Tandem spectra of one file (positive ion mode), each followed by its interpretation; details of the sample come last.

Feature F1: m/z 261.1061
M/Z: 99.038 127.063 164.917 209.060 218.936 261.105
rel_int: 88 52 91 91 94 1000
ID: Ion formula probably C13H14N3O3+. The selected precursor is its M+1 isotope peak. It comes off at 52 s.

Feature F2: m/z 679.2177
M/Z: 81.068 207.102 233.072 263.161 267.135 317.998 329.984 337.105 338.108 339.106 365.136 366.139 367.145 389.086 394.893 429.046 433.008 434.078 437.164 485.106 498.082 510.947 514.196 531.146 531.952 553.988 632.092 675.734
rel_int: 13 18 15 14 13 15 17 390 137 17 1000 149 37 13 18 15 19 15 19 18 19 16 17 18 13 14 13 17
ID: Candidate ion formulas, none certain: C27H39N2O18+ (score 0.16, explains 91%). It comes off at 197 s.

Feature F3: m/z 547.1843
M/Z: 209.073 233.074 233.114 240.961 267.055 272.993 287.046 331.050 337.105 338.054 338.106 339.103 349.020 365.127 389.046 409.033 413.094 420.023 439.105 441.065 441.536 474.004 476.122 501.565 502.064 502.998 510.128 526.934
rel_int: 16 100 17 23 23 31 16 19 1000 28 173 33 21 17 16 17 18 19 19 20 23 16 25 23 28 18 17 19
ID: Candidate ion formulas, none certain: C25H31N4O8S+ (score 0.09, explains 76%). It comes off at 210 s.

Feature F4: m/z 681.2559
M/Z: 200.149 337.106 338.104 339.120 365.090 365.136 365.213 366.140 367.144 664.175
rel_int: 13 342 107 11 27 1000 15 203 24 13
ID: Candidate ion formulas, none certain: C29H45O18+ (score 0.14, explains 93%). It comes off at 313 s.

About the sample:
Instrument: maXis
Run type: blank
Title: DrugMetabolism
